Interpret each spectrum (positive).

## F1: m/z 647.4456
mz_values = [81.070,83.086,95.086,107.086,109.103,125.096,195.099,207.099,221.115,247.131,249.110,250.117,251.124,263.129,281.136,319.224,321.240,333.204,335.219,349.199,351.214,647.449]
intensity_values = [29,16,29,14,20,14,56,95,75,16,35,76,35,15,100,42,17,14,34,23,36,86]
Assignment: Small ions: 107.086 C8H11+, 95.086 C7H11+, 83.086 C6H11+, 81.070 C6H9+. RT = 5.7 min

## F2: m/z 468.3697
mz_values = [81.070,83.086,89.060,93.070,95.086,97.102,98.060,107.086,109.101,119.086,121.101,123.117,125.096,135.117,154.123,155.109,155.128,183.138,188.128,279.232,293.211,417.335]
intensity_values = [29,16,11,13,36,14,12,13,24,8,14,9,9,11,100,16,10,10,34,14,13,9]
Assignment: Ranked ion formulas (unconfirmed): C27H50NO5+ (91% of fragment height). If C27H50NO5+: main product ions: 293.211 C18H29O3+, 279.232 C18H31O2+, 188.128 C9H18NO3+, 183.138 C11H19O2+, 154.123 C9H16NO+, 123.117 C9H15+, 119.086 C9H11+, 109.101 C8H13+, 107.086 C8H11+, 97.102 C7H13+, 95.086 C7H11+, 93.070 C7H9+, 83.086 C6H11+, 81.070 C6H9+. RT = 5.7 min

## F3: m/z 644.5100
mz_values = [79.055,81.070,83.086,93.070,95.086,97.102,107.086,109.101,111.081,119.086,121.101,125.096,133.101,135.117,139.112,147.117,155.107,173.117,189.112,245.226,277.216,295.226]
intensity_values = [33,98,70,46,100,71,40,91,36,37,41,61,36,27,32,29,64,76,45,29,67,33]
ann = ["C6H7+","C6H9+","C6H11+","C7H9+","C7H11+","C7H13+","C8H11+","C8H13+","C7H11O+","C9H11+","","","","","C9H15O+","C11H15+","C9H15O2+","C9H17O3+","C9H17O4+","C18H29+","C18H29O2+","C18H31O3+"]
Assignment: Best ion formula, uncertain: C36H70NO8+. RT = 5.7 min

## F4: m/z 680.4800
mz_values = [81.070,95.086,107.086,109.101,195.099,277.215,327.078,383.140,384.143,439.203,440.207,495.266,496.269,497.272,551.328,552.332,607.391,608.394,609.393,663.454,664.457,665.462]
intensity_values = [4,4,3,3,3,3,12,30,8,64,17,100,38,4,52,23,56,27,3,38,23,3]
ann = ["C6H9+","C7H11+","","","","","C18H16O4P+","C22H24O4P+","","C26H32O4P+","","C30H40O4P+ loss of C12H27N","","","C34H48O4P+ loss of C8H19N","","C38H56O4P+ loss of C4H11N","","","C42H64O4P+ loss of NH3","",""]
Assignment: [M+NH4]+ of C42H63O4P, probably Tris(2,4-di-tert-butylphenyl)phosphate, CC(C)(C)c1ccc(OP(=O)(Oc2ccc(C(C)(C)C)cc2C(C)(C)C)Oc2ccc(C(C)(C)C)cc2C(C)(C)C)c(C(C)(C)C)c1. Likely class: Organic phosphoric acids and derivatives. (p = 0.85). RT = 5.7 min.
Possible structures for C42H63O4P [M+NH4]+ (probability): Tris(2,4-di-tert-butylphenyl)phosphate, CC(C)(C)c1ccc(OP(=O)(Oc2ccc(C(C)(C)C)cc2C(C)(C)C)Oc2ccc(C(C)(C)C)cc2C(C)(C)C)c(C(C)(C)C)c1, p=85%; none of these, p=15%

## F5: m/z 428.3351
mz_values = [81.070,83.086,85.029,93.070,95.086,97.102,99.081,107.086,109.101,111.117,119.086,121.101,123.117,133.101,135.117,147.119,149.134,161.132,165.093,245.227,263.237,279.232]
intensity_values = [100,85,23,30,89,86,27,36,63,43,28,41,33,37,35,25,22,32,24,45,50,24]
ann = ["C6H9+","C6H11+","C4H5O2+","C7H9+","C7H11+","C7H13+","C6H11O+","C8H11+","C8H13+","C8H15+","C9H11+","","C9H15+","","","","","C12H17+","","","C18H31O+ loss of C6H15NO4","C18H31O2+ loss of C6H15NO3"]
Assignment: Best ion formula, uncertain: C24H46NO5+. This scan alone may not settle the call. (p = 0.89). RT = 5.7 min

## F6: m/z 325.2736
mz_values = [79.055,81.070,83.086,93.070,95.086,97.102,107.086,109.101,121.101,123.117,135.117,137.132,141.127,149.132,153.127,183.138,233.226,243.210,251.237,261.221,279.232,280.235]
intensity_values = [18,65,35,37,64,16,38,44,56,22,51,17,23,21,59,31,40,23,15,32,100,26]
ann = ["C6H7+","C6H9+","C6H11+","C7H9+","C7H11+","C7H13+","C8H11+","C8H13+","","C9H15+","","C10H17+ loss of C10H20O3","C9H17O+ loss of C11H20O2","C11H17+ loss of C9H20O3","C10H17O+ loss of C10H20O2","C11H19O2+ loss of C9H18O","C17H29+ loss of C3H8O3","C18H27+ loss of C2H10O3","C17H31O+ loss of C3H6O2","C18H29O+ loss of C2H8O2","C18H31O2+ loss of C2H6O",""]
Assignment: Ion C20H37O3+, likely [M+H]+ of C20H36O3; structure open. Likely class: Fatty Acyls. (p = 0.99). RT = 5.7 min

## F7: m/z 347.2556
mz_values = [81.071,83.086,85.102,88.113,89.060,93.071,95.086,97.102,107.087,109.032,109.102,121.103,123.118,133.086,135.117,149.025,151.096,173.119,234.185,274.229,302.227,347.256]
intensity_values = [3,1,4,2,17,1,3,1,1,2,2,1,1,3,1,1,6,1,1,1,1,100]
ann = ["C6H9+","C6H11+","C6H13+","","","","C7H11+","C7H13+","","","C8H13+","","","","","","","","","","","C20H36NaO3+ precursor"]
Assignment: A weak lead: FA 18:2;O ethyl ester, C20H36O3, [M+Na]+. Another ion of the same compound would help confirm this. (p = 0.68). RT = 5.7 min

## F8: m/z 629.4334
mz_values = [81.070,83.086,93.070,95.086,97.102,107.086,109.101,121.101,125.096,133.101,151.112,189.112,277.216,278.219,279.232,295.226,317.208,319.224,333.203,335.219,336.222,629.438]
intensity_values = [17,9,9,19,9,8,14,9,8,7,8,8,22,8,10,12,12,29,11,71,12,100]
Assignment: Small ions: 109.101 C8H13+, 107.086 C8H11+, 97.102 C7H13+, 95.086 C7H11+, 93.070 C7H9+, 83.086 C6H11+, 81.070 C6H9+. RT = 5.7 min

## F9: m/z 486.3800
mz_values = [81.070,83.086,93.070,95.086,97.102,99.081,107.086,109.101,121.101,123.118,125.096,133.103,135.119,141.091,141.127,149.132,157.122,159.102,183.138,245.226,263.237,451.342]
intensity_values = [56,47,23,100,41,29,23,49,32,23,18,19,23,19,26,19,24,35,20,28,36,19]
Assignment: Ranked ion formulas (unconfirmed): C27H52NO6+ (88% of fragment height). If C27H52NO6+: fragments: 451.342 C27H47O5+, 263.237 C18H31O+, 245.226 C18H29+, 183.138 C11H19O2+, 159.102 C8H15O3+, 157.122 C9H17O2+, 149.132 C11H17+, 141.127 C9H17O+, 141.091 C8H13O2+, 109.101 C8H13+, 107.086 C8H11+, 99.081 C6H11O+, 97.102 C7H13+, 95.086 C7H11+, 93.070 C7H9+, 83.086 C6H11+, 81.070 C6H9+. RT = 5.7 min

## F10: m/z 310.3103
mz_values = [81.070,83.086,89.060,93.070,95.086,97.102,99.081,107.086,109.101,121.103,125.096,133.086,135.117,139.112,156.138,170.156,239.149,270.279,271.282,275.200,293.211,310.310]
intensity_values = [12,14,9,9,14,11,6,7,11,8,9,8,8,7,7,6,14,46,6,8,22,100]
ann = ["C6H9+","C6H11+","","C7H9+","C7H11+","C7H13+","C6H11O+","C8H11+","C8H13+","","","","","C9H15O+ loss of C11H25N","C9H18NO+ loss of C11H22","","","C17H36NO+ loss of C3H4","","","","C20H40NO+ precursor"]
Assignment: Best ion formula, uncertain: C20H40NO+. (p = 0.79). RT = 5.7 min

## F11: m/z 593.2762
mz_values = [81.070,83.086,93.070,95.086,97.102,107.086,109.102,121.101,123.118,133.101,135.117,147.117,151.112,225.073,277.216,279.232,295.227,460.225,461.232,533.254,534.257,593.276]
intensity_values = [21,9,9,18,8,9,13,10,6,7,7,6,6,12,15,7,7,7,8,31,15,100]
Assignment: Ranked ion formulas (unconfirmed): C29H46NaO9S+ (94% of fragment height). Neutral losses: C2H4O2 to 533.254. Small ions: 151.112 C10H15O+, 147.117 C11H15+, 109.102 C8H13+, 107.086 C8H11+, 97.102 C7H13+, 95.086 C7H11+, 93.070 C7H9+, 83.086 C6H11+, 81.070 C6H9+. RT = 5.7 min

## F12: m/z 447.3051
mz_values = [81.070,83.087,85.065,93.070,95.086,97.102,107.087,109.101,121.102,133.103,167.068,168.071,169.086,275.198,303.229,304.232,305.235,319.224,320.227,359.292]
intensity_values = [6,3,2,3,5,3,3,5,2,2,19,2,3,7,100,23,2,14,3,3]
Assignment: Small ions: 95.086 C7H11+, 81.070 C6H9+. RT = 5.8 min

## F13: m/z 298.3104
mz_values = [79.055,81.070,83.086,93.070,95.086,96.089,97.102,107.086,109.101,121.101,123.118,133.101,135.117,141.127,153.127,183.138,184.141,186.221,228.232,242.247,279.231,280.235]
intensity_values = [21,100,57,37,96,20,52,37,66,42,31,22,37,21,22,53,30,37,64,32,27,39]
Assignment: Ranked ion formulas (unconfirmed): C19H40NO+ (73% of fragment height). The first would be C19H39NO as [M+H]+. If C19H40NO+: assigned ions: 228.232 C14H30NO+, 186.221 C12H28N+, 153.127 C10H17O+, 141.127 C9H17O+, 109.101 C8H13+, 107.086 C8H11+, 97.102 C7H13+, 95.086 C7H11+, 93.070 C7H9+, 83.086 C6H11+, 81.070 C6H9+, 79.055 C6H7+. Neutral losses: C4H8 to 242.247. RT = 5.8 min

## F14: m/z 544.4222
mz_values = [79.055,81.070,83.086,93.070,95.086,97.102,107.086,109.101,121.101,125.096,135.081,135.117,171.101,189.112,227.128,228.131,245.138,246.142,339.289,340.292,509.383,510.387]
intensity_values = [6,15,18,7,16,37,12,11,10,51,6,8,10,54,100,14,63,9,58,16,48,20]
ann = ["C6H7+","C6H9+","C6H11+","C7H9+","C7H11+","C7H13+","C8H11+","C8H13+","","","C9H11O+","","C9H15O3+","C9H17O4+","C12H19O4+","","C12H21O5+","","C21H39O3+","","C30H53O6+ loss of H2O + NH3",""]
Assignment: Best ion formula, uncertain: C30H58NO7+. RT = 5.8 min

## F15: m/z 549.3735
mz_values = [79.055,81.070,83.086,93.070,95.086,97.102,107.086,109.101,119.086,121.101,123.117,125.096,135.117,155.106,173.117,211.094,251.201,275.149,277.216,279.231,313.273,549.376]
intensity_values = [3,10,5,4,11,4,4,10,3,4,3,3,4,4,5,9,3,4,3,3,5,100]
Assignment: Ranked ion formulas (unconfirmed): C27H53N2O9+ (93% of fragment height). Small ions: 173.117 C9H17O3+, 123.117 C9H15+, 119.086 C9H11+, 109.101 C8H13+, 107.086 C8H11+, 97.102 C7H13+, 95.086 C7H11+, 93.070 C7H9+, 83.086 C6H11+, 81.070 C6H9+, 79.055 C6H7+. RT = 5.8 min

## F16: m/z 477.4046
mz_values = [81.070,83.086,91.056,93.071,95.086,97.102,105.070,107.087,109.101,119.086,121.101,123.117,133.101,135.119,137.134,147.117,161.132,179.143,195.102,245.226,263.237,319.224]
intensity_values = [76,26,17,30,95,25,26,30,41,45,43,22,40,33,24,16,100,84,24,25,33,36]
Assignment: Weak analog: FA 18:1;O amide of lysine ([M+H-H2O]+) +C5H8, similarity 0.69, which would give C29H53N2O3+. Ranked ion formulas (unconfirmed): C29H53N2O3+ (78% of fragment height). The first would be C29H52N2O3 as [M+H]+. If C29H53N2O3+: fragment formulas: 263.237 C18H31O+, 245.226 C18H29+, 195.102 C11H15O3+, 179.143 C12H19O+, 161.132 C12H17+, 147.117 C11H15+, 123.117 C9H15+, 119.086 C9H11+, 109.101 C8H13+, 105.070 C8H9+, 97.102 C7H13+, 95.086 C7H11+, 83.086 C6H11+, 81.070 C6H9+. RT = 5.8 min

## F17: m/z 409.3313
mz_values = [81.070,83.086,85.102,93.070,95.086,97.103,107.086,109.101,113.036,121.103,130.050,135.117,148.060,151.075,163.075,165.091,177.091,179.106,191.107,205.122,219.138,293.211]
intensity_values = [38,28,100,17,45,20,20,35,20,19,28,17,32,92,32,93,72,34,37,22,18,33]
ann = ["C6H9+","C6H11+","C6H13+","C7H9+","C7H11+","","C8H11+","C8H13+","","","","","","C9H11O2+","C10H11O2+","C10H13O2+","C11H13O2+","C11H15O2+","C12H15O2+","C13H17O2+","C14H19O2+ loss of C11H26O2","C18H29O3+ loss of C7H16O"]
Assignment: Ion C25H45O4+, likely [M+H]+ of C25H44O4; structure open. (p = 0.76). RT = 5.8 min

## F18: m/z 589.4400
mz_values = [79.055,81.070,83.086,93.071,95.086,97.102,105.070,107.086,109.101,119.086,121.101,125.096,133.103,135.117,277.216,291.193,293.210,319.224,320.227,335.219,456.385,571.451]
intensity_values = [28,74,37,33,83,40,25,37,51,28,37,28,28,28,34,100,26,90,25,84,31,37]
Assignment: Small ions: 119.086 C9H11+, 109.101 C8H13+, 107.086 C8H11+, 105.070 C8H9+, 97.102 C7H13+, 95.086 C7H11+, 83.086 C6H11+, 81.070 C6H9+, 79.055 C6H7+. RT = 5.8 min

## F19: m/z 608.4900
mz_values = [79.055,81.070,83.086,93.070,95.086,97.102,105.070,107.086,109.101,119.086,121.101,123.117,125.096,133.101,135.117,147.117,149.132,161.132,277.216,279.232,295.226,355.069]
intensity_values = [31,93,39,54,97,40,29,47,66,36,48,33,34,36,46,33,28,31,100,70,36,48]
ann = ["C6H7+","C6H9+","C6H11+","C7H9+","C7H11+","C7H13+","C8H9+","C8H11+","C8H13+","C9H11+","","C9H15+","","","","C11H15+","C11H17+","C12H17+","C18H29O2+","C18H31O2+","C18H31O3+",""]
Assignment: Best ion formula, uncertain: C36H66NO6+. RT = 5.8 min

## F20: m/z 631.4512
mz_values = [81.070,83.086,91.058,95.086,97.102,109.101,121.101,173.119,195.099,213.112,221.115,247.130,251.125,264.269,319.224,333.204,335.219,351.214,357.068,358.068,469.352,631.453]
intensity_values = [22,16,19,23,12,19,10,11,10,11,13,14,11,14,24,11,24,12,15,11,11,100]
ann = ["C6H9+","C6H11+","","C7H11+","C7H13+","C8H13+","","","C9H16NaO3+","C11H17O4+","C11H18NaO3+","C13H20NaO3+","C12H20NaO4+","","C18H32NaO3+","C18H30NaO4+","C18H32NaO4+","C18H32NaO5+","","","","C36H64NaO7+ precursor"]
Assignment: Ion C36H64NaO7+, likely [M+Na]+ of C36H64O7; structure open. This scan alone may not settle the call. (p = 0.77). RT = 5.8 min

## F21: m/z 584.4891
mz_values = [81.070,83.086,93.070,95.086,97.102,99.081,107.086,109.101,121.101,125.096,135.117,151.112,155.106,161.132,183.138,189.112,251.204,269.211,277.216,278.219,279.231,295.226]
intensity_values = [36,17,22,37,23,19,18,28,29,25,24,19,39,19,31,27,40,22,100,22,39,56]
ann = ["C6H9+","C6H11+","C7H9+","C7H11+","C7H13+","C6H11O+","C8H11+","C8H13+","","","","C10H15O+","C9H15O2+","C12H17+","C11H19O2+","C9H17O4+","","C16H29O3+","C18H29O2+","","C18H31O2+","C18H31O3+"]
Assignment: Best ion formula, uncertain: C34H66NO6+. (p = 0.54). RT = 5.8 min

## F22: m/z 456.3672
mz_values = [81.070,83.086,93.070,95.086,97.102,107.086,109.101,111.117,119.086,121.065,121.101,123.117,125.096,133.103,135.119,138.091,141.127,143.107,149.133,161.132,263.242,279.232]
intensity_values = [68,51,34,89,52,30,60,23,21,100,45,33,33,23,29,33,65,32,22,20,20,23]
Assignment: Ranked ion formulas (unconfirmed): C26H50NO5+ (92% of fragment height). If C26H50NO5+: main product ions: 279.232 C18H31O2+, 161.132 C12H17+, 149.133 C11H17+, 143.107 C8H15O2+, 141.127 C9H17O+, 138.091 C8H12NO+, 123.117 C9H15+, 121.065 C8H9O+, 119.086 C9H11+, 111.117 C8H15+, 109.101 C8H13+, 107.086 C8H11+, 97.102 C7H13+, 95.086 C7H11+, 93.070 C7H9+, 83.086 C6H11+, 81.070 C6H9+. RT = 5.9 min

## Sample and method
Organism listed for the study: Homo sapiens
Instrument: Q Exactive
Preparation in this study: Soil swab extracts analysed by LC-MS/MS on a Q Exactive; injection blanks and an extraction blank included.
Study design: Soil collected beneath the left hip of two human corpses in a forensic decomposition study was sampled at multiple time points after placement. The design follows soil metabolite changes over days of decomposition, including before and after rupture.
Sample: time: 18 days since placement; health: post rupture; setting: pine forest; treatment: corpse decomposition; material: soil beneath corpse left hip
Data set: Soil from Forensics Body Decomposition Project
Keywords: Corpse, Swab, Decomposition
MassIVE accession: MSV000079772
